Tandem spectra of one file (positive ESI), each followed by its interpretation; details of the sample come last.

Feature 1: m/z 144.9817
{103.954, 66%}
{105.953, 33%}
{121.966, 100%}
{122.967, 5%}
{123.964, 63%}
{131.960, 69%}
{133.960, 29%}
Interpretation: Likely inorganic or metal-containing ion. (p = 0.80). Observed at 3.4 min.

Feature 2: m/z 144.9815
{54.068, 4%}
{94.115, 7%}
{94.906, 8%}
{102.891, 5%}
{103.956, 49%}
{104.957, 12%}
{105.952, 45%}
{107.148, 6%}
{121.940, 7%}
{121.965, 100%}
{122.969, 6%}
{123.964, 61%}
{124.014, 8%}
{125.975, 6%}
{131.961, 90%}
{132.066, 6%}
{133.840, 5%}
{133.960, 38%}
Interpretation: Likely inorganic or metal-containing ion. (p = 0.80). Observed at 3.9 min.

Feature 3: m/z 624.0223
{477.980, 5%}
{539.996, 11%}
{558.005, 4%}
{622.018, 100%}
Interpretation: Likely inorganic or metal-containing ion. This scan alone may not settle the call. (p = 0.76). Observed at 6.7 min.

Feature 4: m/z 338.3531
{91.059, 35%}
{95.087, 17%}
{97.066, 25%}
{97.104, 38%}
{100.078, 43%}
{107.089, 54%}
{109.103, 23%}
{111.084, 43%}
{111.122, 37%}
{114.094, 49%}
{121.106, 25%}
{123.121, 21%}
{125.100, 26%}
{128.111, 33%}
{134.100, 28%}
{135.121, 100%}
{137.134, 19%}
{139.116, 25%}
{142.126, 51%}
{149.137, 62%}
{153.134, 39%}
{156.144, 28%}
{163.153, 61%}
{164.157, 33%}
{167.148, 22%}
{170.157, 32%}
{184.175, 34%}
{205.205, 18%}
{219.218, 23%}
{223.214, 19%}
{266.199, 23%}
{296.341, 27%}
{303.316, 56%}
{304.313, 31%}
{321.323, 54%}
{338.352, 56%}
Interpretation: Precursor loses H2O + NH3 to 303.316, C2H2O to 296.341. By mass alone: 97.066 C6H9O+, 95.087 C7H11+. No confident formula. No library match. Observed at 3.1 min.

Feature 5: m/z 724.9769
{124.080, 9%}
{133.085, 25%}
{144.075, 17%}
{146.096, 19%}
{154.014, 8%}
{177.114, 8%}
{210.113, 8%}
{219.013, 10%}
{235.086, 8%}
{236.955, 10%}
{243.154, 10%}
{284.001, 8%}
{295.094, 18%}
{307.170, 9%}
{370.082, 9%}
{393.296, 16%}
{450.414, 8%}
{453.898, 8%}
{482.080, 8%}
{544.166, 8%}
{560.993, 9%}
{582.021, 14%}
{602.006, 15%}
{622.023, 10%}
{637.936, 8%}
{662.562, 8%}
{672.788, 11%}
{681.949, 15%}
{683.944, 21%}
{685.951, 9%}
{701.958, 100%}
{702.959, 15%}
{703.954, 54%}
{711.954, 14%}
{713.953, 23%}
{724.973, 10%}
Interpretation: By mass alone: 154.014 C6H4NO4+, 146.096 C10H12N+, 144.075 C5H10N3O2+. No confident formula. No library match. Observed at 1.9 min.

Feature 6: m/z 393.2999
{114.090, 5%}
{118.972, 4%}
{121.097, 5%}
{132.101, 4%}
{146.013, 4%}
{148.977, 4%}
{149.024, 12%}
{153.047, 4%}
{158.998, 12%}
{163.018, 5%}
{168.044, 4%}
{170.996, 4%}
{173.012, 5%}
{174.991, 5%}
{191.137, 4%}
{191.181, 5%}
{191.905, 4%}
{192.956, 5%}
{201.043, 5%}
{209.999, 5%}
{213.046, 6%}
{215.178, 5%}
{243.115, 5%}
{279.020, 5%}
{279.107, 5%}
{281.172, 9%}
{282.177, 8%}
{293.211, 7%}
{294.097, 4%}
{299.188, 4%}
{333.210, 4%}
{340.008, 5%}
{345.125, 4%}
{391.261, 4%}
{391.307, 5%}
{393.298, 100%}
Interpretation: Best ion formula, uncertain: C24H41O4+. Observed at 6.8 min.

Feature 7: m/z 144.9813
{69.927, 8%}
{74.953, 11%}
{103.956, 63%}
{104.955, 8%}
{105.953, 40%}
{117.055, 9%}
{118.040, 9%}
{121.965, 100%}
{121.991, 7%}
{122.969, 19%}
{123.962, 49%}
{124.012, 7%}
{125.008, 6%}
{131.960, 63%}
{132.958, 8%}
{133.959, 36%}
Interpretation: Likely inorganic or metal-containing ion. (p = 0.80). Observed at 1.7 min.

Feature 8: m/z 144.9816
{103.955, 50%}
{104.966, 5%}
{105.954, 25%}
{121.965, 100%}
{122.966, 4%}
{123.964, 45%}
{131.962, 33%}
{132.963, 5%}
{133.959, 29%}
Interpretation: Likely inorganic or metal-containing ion. (p = 0.80). Observed at 2.1 min.

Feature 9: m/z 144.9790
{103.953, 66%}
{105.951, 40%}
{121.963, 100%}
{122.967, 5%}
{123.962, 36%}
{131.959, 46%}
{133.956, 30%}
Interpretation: Likely inorganic or metal-containing ion. (p = 0.80). Observed at 7.0 min.

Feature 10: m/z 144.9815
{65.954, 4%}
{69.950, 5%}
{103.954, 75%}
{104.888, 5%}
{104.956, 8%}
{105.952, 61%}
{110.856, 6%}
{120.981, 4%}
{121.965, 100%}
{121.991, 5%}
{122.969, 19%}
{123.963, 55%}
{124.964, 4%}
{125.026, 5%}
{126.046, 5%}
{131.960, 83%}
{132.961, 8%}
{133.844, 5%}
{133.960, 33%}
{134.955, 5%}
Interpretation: Likely inorganic or metal-containing ion. (p = 0.80). Observed at 2.0 min.

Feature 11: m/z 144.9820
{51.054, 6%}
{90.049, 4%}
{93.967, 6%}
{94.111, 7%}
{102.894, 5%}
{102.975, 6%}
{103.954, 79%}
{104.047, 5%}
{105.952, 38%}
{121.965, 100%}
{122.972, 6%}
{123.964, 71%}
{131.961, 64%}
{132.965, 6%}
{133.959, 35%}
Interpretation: Likely inorganic or metal-containing ion. (p = 0.80). Observed at 6.0 min.

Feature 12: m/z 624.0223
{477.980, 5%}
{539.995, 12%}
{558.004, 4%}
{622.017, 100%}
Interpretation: Likely inorganic or metal-containing ion. This scan alone may not settle the call. (p = 0.77). Observed at 7.0 min.

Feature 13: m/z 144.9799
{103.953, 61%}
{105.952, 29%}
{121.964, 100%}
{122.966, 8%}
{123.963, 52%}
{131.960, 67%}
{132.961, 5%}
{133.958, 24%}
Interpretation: Likely inorganic or metal-containing ion. (p = 0.80). Observed at 6.5 min.

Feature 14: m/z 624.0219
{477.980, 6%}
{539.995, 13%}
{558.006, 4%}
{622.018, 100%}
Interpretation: Likely inorganic or metal-containing ion. This scan alone may not settle the call. (p = 0.78). Observed at 6.7 min.

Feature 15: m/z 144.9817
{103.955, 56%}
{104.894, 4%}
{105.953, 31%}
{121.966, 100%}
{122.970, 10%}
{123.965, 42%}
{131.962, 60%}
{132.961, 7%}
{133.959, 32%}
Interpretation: Likely inorganic or metal-containing ion. (p = 0.80). Observed at 7.6 min.

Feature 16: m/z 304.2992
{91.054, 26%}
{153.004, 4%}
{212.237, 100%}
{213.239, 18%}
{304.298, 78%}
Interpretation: By mass alone: 91.054 C7H7+. Commonly read as 91.054 (benzyl or tropylium), though other structures fit. Formula candidates: C21H38N+ 0.27. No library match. Observed at 2.3 min.

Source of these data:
MS platform: maXis
Run details: method: aqueous extract, maXis; run type: blank
Dataset: Human dataset
